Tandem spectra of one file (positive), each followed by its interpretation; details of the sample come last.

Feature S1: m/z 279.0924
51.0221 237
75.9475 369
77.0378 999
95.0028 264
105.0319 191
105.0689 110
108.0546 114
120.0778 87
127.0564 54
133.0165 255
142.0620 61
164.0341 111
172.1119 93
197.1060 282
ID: Composition C18H16OP+; not identified further. A better scan would help confirm this. Much of the strong signal is not assigned to this ion. Retention time: 8.3 min.

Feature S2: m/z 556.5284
89.0591 125
134.0684 115
153.0493 97
228.1879 59
255.2332 55
283.2622 999 <C18H35O2+>
290.2633 64
301.2735 83 <C18H37O3+>
311.2938 435 <C20H39O2+>
312.2940 339
353.2184 118
511.3673 51
513.2256 67
524.3445 57
556.5265 978 <C34H70NO4+ precursor>
ID: C34H70NO4+; most likely C34H66O4 as [M+NH4]+. No structure assigned. A better scan would help confirm this. Retention time: 8.2 min.

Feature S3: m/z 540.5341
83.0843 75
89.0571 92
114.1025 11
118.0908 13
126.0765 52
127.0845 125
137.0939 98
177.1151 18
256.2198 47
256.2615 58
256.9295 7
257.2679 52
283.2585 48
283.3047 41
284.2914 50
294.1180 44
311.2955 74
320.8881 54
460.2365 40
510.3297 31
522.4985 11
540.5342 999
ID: Best ion formula, uncertain: C34H70NO3+. A better scan would help confirm this. Retention time: 8.3 min.

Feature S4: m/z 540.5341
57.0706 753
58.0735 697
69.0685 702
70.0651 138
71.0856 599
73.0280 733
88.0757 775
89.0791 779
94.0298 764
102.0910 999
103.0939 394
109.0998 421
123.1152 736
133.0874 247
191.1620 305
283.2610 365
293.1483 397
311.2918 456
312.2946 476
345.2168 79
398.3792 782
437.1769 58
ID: Best ion formula, uncertain: C34H70NO3+. Retention time: 8.2 min.

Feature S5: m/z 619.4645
103.0383 31 <C4H7O3+>
127.1240 22
134.0845 37
181.0815 32 <C5H13N2O5+>
208.1301 28 <C10H19NNaO2+>
267.1723 37
295.1985 34 <C14H28N2NaO3+>
307.1649 33
309.3239 22 <C20H41N2+>
329.2894 23
335.1905 60
337.2708 58
347.2893 38
352.2544 38
355.1799 22
419.3148 23 <C26H43O4+>
421.2102 60
423.2951 19
447.3714 17 <C31H47N2+>
483.1733 51
589.8495 20
619.4637 999 <C34H64N2NaO6+ precursor>
ID: C34H64N2NaO6+; most likely C34H64N2O6 as [M+Na]+. No structure assigned. A better scan would help confirm this. Retention time: 8.3 min.

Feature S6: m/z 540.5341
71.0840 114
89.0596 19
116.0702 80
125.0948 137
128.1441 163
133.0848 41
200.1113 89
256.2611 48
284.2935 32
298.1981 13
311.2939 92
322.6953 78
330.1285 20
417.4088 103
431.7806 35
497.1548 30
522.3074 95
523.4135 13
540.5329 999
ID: Best ion formula, uncertain: C34H70NO3+. A better scan would help confirm this. Retention time: 8.3 min.

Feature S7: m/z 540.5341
57.0697 724 <C4H9+>
67.0537 189 <C5H7+>
68.0582 294
70.0644 488 <C4H8N+>
74.0326 241
81.0689 341 <C6H9+>
88.0753 358 <C4H10NO+>
95.0842 348 <C7H11+>
101.0592 116 <C5H9O2+>
102.0909 999 <C5H12NO+>
131.0835 278
257.9835 175
274.2690 336
283.2613 146 <C18H35O2+>
369.6595 71
ID: Best ion formula, uncertain: C34H70NO3+. Retention time: 8.3 min.

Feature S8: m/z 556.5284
57.0696 886 <C4H9+>
67.0530 192 <C5H7+>
70.0652 205
71.0852 419 <C5H11+>
72.0895 190
85.1007 179 <C6H13+>
87.0440 118 <C4H7O2+>
94.0643 128
95.0851 999 <C7H11+>
106.0716 135
145.9641 241
211.1115 58
238.0993 57
242.2669 117
270.2844 60
284.2825 151
285.2690 190
311.2933 168 <C20H39O2+>
363.2668 42
ID: Best ion formula, uncertain: C34H70NO4+. A better scan would help confirm this. Retention time: 8.2 min.

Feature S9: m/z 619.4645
53.0387 81 <C4H5+>
57.0689 125 <C4H9+>
72.0885 119
77.0373 131 <C6H5+>
83.0856 152 <C6H11+>
85.1010 146 <C6H13+>
97.1006 81 <C7H13+>
103.0384 202 <C4H7O3+>
107.0870 106
163.1457 65
164.9199 103
185.1202 98
196.1309 92 <C9H19NNaO2+>
228.1569 105 <C10H23NNaO3+>
238.1784 70 <C14H24NO2+>
252.1935 151
271.2103 138
283.2622 999 <C18H35O2+>
284.2650 262
335.2005 69 <C23H27O2+>
412.1588 64
561.2435 77
ID: C34H64N2NaO6+; most likely C34H64N2O6 as [M+Na]+. No structure assigned. A better scan would help confirm this. Retention time: 8.3 min.

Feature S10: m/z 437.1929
81.0689 876 <C6H9+>
81.0904 43
83.0488 999 <C5H7O+>
95.0871 402
99.0799 641 <C6H11O+>
103.0387 294 <C4H7O3+>
133.1022 337
163.1478 977 <C12H19+>
212.1071 728
437.1913 844 <C24H30NaO6+ precursor>
ID: Tentatively Eplerenone, COC(=O)C1CC2=CC(=O)CCC2(C)C23OC2CC2(C)C(CCC24CCC(=O)O4)C13 or a related isomer (C24H30O6, [M+Na]+). Class: Steroids and steroid derivatives. A better scan would help confirm this. Retention time: 8.2 min.
Possible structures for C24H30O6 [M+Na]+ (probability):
  35% Eplerenone, COC(=O)C1CC2=CC(=O)CCC2(C)C23OC2CC2(C)C(CCC24CCC(=O)O4)C13
  4% Applanone C, CC(=O)C1=CC(O)C2(C)C1(C)C(=O)C=C1C3(C)CCC(=O)C(C)(C)C3CC(=O)C12O
  61% something else

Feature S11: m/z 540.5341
59.0486 865 <C3H7O+>
69.0703 640 <C5H9+>
84.9574 355
88.0491 184
97.0637 459 <C6H9O+>
109.0996 247
128.0819 271
135.1165 305 <C10H15+>
210.1850 255 <C13H24NO+>
256.2621 869 <C16H34NO+>
257.2641 606
258.2689 273
283.2621 999 <C18H35O2+>
284.2648 774
284.2937 421 <C18H38NO+>
285.2996 334
302.3035 344 <C18H40NO2+>
311.2940 831 <C20H39O2+>
312.2942 210
313.2953 274
391.1785 187
483.3916 191
ID: Best ion formula, uncertain: C34H70NO3+. Retention time: 8.3 min.

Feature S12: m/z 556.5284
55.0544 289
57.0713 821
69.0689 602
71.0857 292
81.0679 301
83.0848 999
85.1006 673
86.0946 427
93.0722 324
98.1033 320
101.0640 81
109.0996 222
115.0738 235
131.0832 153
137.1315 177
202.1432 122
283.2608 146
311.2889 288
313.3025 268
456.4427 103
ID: Best ion formula, uncertain: C34H70NO4+. Retention time: 8.2 min.

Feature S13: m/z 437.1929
55.0176 999 <C3H3O+>
71.0857 973 <C5H11+>
81.0686 282 <C6H9+>
83.0865 233
89.0595 929
98.0950 960
135.1157 542 <C10H15+>
303.2029 546
437.1914 229 <C24H30NaO6+ precursor>
ID: Tentatively Eplerenone, COC(=O)C1CC2=CC(=O)CCC2(C)C23OC2CC2(C)C(CCC24CCC(=O)O4)C13 or a related isomer (C24H30O6, [M+Na]+). Class: Steroids and steroid derivatives. A better scan would help confirm this. Retention time: 8.3 min.
Possible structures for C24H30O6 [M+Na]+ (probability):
  35% Eplerenone, COC(=O)C1CC2=CC(=O)CCC2(C)C23OC2CC2(C)C(CCC24CCC(=O)O4)C13
  4% Applanone C, CC(=O)C1=CC(O)C2(C)C1(C)C(=O)C=C1C3(C)CCC(=O)C(C)(C)C3CC(=O)C12O
  61% something else

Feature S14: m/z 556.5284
55.0530 160
57.0692 947 <C4H9+>
69.0696 999 <C5H9+>
71.0849 571 <C5H11+>
81.0716 45
83.0850 450 <C6H11+>
84.0900 257
85.1005 178 <C6H13+>
97.1006 267 <C7H13+>
102.0906 348
109.1000 170 <C8H13+>
148.1191 485
241.1951 115 <C18H25+>
255.2327 215
283.2613 447 <C18H35O2+>
284.2767 251
311.2968 153
311.7040 78
365.9870 173
397.2702 189
478.3700 95
ID: Best ion formula, uncertain: C34H70NO4+. A better scan would help confirm this. Retention time: 8.3 min.

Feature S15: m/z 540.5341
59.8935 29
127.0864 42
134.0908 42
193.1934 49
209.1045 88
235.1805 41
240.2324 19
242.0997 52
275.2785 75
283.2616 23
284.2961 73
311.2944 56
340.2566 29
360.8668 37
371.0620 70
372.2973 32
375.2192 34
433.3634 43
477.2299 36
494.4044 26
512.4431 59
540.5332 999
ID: Composition C34H70NO3+; not identified further. A better scan would help confirm this. Retention time: 8.2 min.

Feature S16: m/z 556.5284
55.0534 66 <C4H7+>
71.0847 45 <C5H11+>
74.0613 78
87.0437 51 <C4H7O2+>
95.0839 46
97.1000 140 <C7H13+>
101.0593 51 <C5H9O2+>
109.1026 94
131.0840 85
228.1944 121 <C13H26NO2+>
283.2625 641 <C18H35O2+>
284.2634 206
311.2939 999 <C20H39O2+>
312.2967 238
465.3667 42
ID: Best ion formula, uncertain: C34H70NO4+. Retention time: 8.2 min.

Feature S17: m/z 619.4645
89.0576 17
103.0380 82 <C4H7O3+>
133.0859 46
163.1114 51 <C11H15O+>
173.0776 14 <C6H14NaO4+>
257.2250 19 <C19H29+>
283.2668 16
284.2676 13
330.1611 28
335.1930 81 <C16H28N2NaO4+>
341.2393 33 <C16H34N2NaO4+>
341.2831 11
415.2518 14
457.3352 20
469.3655 9
477.1303 26
490.0934 14
504.8196 11
587.4279 18
593.3300 15
603.4210 15
619.4645 999 <C34H64N2NaO6+ precursor>
ID: C34H64N2NaO6+; most likely C34H64N2O6 as [M+Na]+. No structure assigned. A better scan would help confirm this. Retention time: 8.3 min.

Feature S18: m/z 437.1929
87.0433 471 <C4H7O2+>
99.0792 183 <C6H11O+>
109.1013 999 <C8H13+>
143.0423 480
174.1068 179
189.9994 172
236.8775 528
437.1987 144
ID: Tentatively Eplerenone, COC(=O)C1CC2=CC(=O)CCC2(C)C23OC2CC2(C)C(CCC24CCC(=O)O4)C13 (C24H30O6, [M+Na]+). A better scan would help confirm this. Retention time: 8.3 min.
Possible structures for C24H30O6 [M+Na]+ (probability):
  52% Eplerenone, COC(=O)C1CC2=CC(=O)CCC2(C)C23OC2CC2(C)C(CCC24CCC(=O)O4)C13
  48% something else

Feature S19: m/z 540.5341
57.0695 140 <C4H9+>
67.0538 116 <C5H7+>
71.0845 87 <C5H11+>
89.0598 187
102.0913 207 <C5H12NO+>
128.0807 116
137.0588 72
213.1664 71
243.0315 74
256.2634 999 <C16H34NO+>
257.2676 94
283.2658 255
284.2918 262
285.3000 202
311.2947 166 <C20H39O2+>
312.2984 92
390.1846 103
474.2465 93
485.2999 58
ID: Best ion formula, uncertain: C34H70NO3+. Retention time: 8.2 min.

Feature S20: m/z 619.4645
57.0694 285 <C4H9+>
59.0494 97 <C3H7O+>
116.0524 86
173.1283 98 <C8H17N2O2+>
190.1235 80
252.1923 75 <C13H27NNaO2+>
266.1709 490 <C13H25NNaO3+>
267.1782 43 <C12H27O6+>
268.9821 103
270.2068 51 <C15H28NO3+>
277.1879 55 <C14H26N2NaO2+>
283.2634 999 <C18H35O2+>
284.2673 97
319.2324 110
335.1935 733
336.1948 294
341.2434 190
354.2993 531 <C21H40NO3+>
355.3036 122
477.0800 73
579.4620 62
619.4672 653 <C34H64N2NaO6+ precursor>
ID: C34H64N2NaO6+; most likely C34H64N2O6 as [M+Na]+. No structure assigned. Retention time: 8.3 min.

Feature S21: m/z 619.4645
64.9773 240
67.0516 159
69.0688 149 <C5H9+>
72.0873 199
73.0281 246 <C3H5O2+>
79.0537 179 <C6H7+>
83.0846 201 <C6H11+>
95.0849 411 <C7H11+>
100.1198 310
107.0834 130
109.1016 178 <C8H13+>
121.0998 187 <C9H13+>
156.9465 233
184.0725 117
198.1849 114 <C12H24NO+>
208.1648 115
253.1779 146 <C15H25O3+>
271.2097 155
283.2628 999 <C18H35O2+>
284.2628 126
285.2706 469
350.1975 194
ID: C34H64N2NaO6+; most likely C34H64N2O6 as [M+Na]+. No structure assigned. A better scan would help confirm this. Retention time: 8.3 min.

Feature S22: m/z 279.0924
77.0377 647
95.0031 112
119.0850 200
171.0348 139
173.0508 166
201.0461 999 <C12H10OP+>
201.1360 47
235.0961 72
ID: Best ion formula, uncertain: C18H16OP+. Class: Benzene and substituted derivatives. Retention time: 8.3 min.
Possible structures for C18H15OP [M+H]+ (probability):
  16% Triphenylphosphine oxide, O=P(c1ccccc1)(c1ccccc1)c1ccccc1
  8% (2-diphenylphosphanylcyclopenta-2,4-dien-1-ylidene)methanol, OC=C1C=CC=C1P(c1ccccc1)c1ccccc1
  5% cyclopenta-2,4-dien-1-yl(diphenylphosphanyl)methanone, O=C(C1C=CC=C1)P(c1ccccc1)c1ccccc1
  71% something else

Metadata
Sample origin: Tunicata
Mass spectrometer: 6545 Q-TOF LC/MS
Preparation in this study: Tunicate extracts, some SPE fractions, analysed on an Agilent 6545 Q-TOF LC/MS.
Material: tunicate
Method: Agilent 6545 Q-TOF LC/MS
Study: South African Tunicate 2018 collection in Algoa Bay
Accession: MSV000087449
